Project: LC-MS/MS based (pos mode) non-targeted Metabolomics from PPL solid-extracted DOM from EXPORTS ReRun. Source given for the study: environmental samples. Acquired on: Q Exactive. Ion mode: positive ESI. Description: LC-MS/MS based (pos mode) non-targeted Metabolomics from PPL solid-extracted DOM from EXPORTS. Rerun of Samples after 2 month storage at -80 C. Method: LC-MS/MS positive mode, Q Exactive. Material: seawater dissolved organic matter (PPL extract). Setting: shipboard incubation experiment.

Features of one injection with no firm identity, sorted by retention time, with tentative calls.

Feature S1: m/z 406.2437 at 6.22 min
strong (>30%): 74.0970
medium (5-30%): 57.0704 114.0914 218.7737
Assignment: Formula candidates: C19H36NO8+, score 0.67. By mass alone: 114.0914 C6H12NO+, 74.0970 C4H12N+, 57.0704 C4H9+.

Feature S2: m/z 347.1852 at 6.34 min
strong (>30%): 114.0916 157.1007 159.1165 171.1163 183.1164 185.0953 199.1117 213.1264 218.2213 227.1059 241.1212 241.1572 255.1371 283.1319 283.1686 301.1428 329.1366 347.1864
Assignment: The ion is C20H27O5+.

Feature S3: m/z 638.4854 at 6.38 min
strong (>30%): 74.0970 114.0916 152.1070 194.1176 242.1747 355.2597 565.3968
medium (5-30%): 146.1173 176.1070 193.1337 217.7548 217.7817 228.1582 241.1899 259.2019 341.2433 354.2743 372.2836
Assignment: By mass alone: 114.0916 C6H12NO+, 74.0970 C4H12N+.
